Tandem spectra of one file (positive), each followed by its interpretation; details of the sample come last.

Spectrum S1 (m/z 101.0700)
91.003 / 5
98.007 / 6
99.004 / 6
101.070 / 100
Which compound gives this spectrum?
Tentative composition C4H9N2O+. Retention 593 s.

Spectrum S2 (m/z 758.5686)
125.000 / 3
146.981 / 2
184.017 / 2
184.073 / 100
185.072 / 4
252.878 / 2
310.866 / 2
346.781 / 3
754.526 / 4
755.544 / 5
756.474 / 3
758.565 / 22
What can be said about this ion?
A weak lead: PC 34:2, C42H80NO8P, [M+H]+. (p = 0.51). Retention 583 s.
Assigned peaks: 184.073 C5H15NO4P+

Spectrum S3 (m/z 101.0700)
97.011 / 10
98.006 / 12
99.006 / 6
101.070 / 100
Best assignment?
Tentative composition C4H9N2O+. Retention 604 s.

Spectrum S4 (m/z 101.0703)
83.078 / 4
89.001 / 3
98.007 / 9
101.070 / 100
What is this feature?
Tentative composition C4H9N2O+. Retention 609 s.

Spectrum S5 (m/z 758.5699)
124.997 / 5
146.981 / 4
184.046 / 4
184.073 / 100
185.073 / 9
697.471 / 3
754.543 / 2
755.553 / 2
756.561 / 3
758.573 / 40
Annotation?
[M+H]+ of PC 34:2, C42H80NO8P. A better scan would help confirm this. (p = 0.92). Retention 592 s.
Assigned peaks: 184.073 C5H15NO4P+; 758.573 C42H81NO8P+ (precursor)

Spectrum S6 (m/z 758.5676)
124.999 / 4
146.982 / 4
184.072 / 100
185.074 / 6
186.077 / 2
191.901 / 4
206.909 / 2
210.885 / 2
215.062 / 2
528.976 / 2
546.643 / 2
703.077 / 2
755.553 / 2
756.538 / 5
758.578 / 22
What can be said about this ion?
The ion is C42H81NO8P+. Likely class: Glycerophospholipids. A better scan would help confirm this. (p = 0.98). Retention 622 s.

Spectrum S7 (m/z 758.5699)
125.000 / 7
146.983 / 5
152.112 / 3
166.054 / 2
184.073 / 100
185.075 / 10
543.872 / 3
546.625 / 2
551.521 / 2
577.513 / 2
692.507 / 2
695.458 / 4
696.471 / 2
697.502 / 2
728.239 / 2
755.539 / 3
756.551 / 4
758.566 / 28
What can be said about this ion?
A weak lead: PC 34:2, C42H80NO8P, [M+H]+. (p = 0.51). Retention 596 s.
Assigned peaks: 125.000 C2H6O4P+; 146.983 C4H4O4P+; 184.073 C5H15NO4P+; 758.566 C42H81NO8P+ (precursor)

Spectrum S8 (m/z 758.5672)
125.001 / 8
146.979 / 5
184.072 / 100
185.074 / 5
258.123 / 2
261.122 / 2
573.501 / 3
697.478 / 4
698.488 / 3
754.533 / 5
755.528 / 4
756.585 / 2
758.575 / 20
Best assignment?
A weak lead: PC 34:2, C42H80NO8P, [M+H]+. (p = 0.51). Retention 603 s.
Assigned peaks: 184.072 C5H15NO4P+; 758.575 C42H81NO8P+ (precursor)

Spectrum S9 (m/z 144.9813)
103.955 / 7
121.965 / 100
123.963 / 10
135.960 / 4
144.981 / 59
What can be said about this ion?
Likely inorganic or metal-containing ion. (p = 0.80). Retention 612 s.

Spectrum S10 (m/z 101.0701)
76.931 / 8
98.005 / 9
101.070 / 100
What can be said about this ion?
Tentative composition C4H9N2O+. A better scan would help confirm this. Retention 605 s.

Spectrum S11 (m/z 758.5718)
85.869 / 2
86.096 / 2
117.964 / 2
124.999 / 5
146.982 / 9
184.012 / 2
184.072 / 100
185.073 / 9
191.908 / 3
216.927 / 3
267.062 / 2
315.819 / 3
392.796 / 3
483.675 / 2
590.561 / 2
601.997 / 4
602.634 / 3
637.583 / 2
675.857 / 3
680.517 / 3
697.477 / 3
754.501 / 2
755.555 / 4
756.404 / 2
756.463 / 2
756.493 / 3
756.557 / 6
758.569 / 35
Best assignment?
Probably PC 34:2, C42H80NO8P, as [M+H]+. A better scan would help confirm this. (p = 0.89). Retention 622 s.
Assigned peaks: 124.999 C2H6O4P+; 184.072 C5H15NO4P+; 758.569 C42H81NO8P+ (precursor)

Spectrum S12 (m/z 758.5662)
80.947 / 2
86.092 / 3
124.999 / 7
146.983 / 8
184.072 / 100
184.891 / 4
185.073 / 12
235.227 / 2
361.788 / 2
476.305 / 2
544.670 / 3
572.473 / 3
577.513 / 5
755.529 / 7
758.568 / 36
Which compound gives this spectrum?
A weak lead: PC 34:2, C42H80NO8P, [M+H]+. (p = 0.51). Retention 599 s.
Assigned peaks: 124.999 C2H6O4P+; 146.983 C4H4O4P+; 184.072 C5H15NO4P+; 758.568 C42H81NO8P+ (precursor)

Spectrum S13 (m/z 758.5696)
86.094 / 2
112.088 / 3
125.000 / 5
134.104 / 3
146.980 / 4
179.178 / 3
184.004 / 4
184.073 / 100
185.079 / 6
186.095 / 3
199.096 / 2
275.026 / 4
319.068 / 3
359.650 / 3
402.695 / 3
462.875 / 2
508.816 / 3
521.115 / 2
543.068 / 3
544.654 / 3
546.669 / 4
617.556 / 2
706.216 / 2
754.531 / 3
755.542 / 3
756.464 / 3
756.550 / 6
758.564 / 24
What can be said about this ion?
Ion C42H81NO8P+, likely [M+H]+ of C42H80NO8P; structure open. Likely class: Glycerophospholipids. (p = 0.98). Retention 628 s.
Assigned peaks: 125.000 C2H6O4P+; 184.073 C5H15NO4P+; 758.564 C42H81NO8P+ (precursor)

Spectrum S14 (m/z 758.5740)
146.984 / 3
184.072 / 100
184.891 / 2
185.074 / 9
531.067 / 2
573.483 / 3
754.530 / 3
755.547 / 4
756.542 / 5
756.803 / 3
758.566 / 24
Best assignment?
A weak lead: PC 34:2, C42H80NO8P, [M+H]+. (p = 0.51). Retention 582 s.
Assigned peaks: 184.072 C5H15NO4P+; 758.566 C42H81NO8P+ (precursor)

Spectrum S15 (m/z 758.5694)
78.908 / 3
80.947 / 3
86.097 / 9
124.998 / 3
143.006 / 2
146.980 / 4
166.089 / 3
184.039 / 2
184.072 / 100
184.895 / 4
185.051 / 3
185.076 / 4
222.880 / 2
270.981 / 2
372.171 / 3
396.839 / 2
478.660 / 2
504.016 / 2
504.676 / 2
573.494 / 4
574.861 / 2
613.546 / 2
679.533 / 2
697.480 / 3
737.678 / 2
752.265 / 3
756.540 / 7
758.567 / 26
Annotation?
Ion C42H81NO8P+, likely [M+H]+ of C42H80NO8P; structure open. (p = 0.87). Retention 626 s.
Assigned peaks: 86.097 C5H12N+; 184.072 C5H15NO4P+; 758.567 C42H81NO8P+ (precursor)

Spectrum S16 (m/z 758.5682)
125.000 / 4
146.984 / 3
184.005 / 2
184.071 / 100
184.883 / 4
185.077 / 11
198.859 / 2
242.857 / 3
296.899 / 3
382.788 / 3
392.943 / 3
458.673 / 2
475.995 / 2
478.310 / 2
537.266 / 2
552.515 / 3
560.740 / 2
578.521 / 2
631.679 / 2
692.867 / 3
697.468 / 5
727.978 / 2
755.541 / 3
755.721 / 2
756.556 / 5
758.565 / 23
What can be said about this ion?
The ion is C42H81NO8P+. A better scan would help confirm this. Retention 631 s.

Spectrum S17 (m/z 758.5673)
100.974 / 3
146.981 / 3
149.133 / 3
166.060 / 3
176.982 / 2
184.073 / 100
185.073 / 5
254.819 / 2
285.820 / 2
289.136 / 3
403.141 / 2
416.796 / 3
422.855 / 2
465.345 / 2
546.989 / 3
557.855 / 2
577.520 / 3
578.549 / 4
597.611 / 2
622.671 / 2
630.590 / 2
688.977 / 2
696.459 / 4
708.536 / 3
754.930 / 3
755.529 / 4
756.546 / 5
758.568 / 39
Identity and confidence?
Ion C42H81NO8P+, likely [M+H]+ of C42H80NO8P; structure open. (p = 0.93). Retention 618 s.
Assigned peaks: 184.073 C5H15NO4P+; 758.568 C42H81NO8P+ (precursor)

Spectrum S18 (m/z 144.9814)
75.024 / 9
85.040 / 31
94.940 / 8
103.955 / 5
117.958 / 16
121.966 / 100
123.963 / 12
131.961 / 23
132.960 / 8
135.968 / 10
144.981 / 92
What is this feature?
Likely inorganic or metal-containing ion. A better scan would help confirm this. (p = 0.72). Retention 644 s.

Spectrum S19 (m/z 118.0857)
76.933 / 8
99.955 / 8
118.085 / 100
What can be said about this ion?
Tentative composition C5H12NO2+. A better scan would help confirm this. Retention 635 s.

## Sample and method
Organism: Mus musculus
Acquired on: Bruker impact HD (Q-TOF)
Preparation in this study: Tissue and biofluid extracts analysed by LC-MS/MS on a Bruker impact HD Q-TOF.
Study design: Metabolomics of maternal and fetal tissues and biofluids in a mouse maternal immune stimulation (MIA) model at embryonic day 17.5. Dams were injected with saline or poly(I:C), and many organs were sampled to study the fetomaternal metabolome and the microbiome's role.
Time: embryonic day 17.5
Project: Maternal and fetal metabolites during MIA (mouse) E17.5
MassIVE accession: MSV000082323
